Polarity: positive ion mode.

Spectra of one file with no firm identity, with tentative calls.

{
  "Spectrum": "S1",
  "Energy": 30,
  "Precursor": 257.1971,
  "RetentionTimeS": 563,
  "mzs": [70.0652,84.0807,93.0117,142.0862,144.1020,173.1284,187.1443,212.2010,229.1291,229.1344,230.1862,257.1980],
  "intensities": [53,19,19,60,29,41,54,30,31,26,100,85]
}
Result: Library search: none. Candidate ion formulas, none certain: C12H25N4O2+ 0.71. If right, neutral C12H24N4O2, [M+H]+. If C12H25N4O2+: main product ions: 230.1862 C11H24N3O2+, 187.1443 C9H19N2O2+, 173.1284 C8H17N2O2+, 144.1020 C7H14NO2+, 142.0862 C7H12NO2+, 84.0807 C5H10N+, 70.0652 C4H8N+. Neutral losses: HCN to 230.1862.

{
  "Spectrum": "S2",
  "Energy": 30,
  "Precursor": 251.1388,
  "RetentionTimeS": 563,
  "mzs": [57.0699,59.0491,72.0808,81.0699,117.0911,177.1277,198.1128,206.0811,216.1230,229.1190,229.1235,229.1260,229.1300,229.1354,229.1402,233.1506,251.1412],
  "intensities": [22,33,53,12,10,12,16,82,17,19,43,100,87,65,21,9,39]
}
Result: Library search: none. Formula: undetermined. Neutral losses: C2H7N to 206.0811. Small ions: 117.0911 C6H13O2+, 81.0699 C6H9+, 72.0808 C4H10N+, 59.0491 C3H7O+, 57.0699 C4H9+.

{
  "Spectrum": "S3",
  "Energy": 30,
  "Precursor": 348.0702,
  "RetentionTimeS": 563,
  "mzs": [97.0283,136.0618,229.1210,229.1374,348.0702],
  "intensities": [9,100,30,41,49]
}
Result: [M+H]+ of C10H14N5O7P; a weak lead is adenosine 5'-monophosphate, Nc1ncnc2c1ncn2C1OC(COP(=O)(O)O)C(O)C1O or something close to it.
Peak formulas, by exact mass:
m/z 348.0702 C10H15N5O7P+ (precursor)
m/z 136.0618 C5H6N5+
m/z 97.0283 C5H5O2+
Chance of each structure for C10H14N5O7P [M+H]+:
0.47 adenosine 5'-monophosphate, Nc1ncnc2c1ncn2C1OC(COP(=O)(O)O)C(O)C1O
0.10 2'-Adenylic acid, Nc1ncnc2c1ncn2C1OC(CO)C(O)C1OP(=O)(O)O
0.06 3'-AMP, Nc1ncnc2c1ncn2C1OC(CO)C(OP(=O)(O)O)C1O
0.05 Nc1ncnc2c1ncn2C1(O)OCC(OCP(=O)(O)O)C1O
0.05 Nc1ncnc2c1ncn2C1(P(=O)(O)O)OC(CO)C(O)C1O
0.27 not listed

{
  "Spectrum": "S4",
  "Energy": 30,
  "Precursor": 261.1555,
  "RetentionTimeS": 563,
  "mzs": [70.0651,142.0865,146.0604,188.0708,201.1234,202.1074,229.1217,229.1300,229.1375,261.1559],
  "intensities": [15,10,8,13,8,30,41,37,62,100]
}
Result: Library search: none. Formula: undetermined. Small ions: 142.0865 C7H12NO2+, 70.0651 C4H8N+.

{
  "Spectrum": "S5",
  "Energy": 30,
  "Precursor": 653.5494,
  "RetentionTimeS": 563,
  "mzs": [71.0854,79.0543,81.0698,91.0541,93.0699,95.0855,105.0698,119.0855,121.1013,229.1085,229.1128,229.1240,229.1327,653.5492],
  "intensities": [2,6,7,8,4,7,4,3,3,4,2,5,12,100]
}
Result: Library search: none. Formula: undetermined. Small ions: 121.1013 C9H13+, 119.0855 C9H11+, 105.0698 C8H9+, 95.0855 C7H11+, 93.0699 C7H9+, 91.0541 C7H7+, 81.0698 C6H9+, 79.0543 C6H7+, 71.0854 C5H11+.

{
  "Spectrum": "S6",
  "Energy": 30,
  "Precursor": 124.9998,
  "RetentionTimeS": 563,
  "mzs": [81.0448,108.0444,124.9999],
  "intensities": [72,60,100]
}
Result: Composition C2H6O4P+; not identified further. May be an in-source fragment.

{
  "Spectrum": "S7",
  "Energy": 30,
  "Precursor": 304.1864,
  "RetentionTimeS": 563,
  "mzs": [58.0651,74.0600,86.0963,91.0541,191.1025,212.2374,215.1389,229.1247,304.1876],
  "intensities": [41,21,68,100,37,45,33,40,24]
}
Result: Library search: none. Formula: undetermined. Small ions: 91.0541 C7H7+, 86.0963 C5H12N+, 74.0600 C3H8NO+, 58.0651 C3H8N+.

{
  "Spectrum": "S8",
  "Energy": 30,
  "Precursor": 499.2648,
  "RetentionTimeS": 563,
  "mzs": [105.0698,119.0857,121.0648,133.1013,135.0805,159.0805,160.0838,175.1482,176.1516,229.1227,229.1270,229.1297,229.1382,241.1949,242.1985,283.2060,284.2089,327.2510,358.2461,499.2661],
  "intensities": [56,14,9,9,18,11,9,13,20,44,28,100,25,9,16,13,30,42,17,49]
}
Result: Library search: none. Formula: undetermined. Neutral losses: C2H8NO4P to 358.2461. Small ions: 135.0805 C9H11O+, 133.1013 C10H13+, 121.0648 C8H9O+, 119.0857 C9H11+, 105.0698 C8H9+.
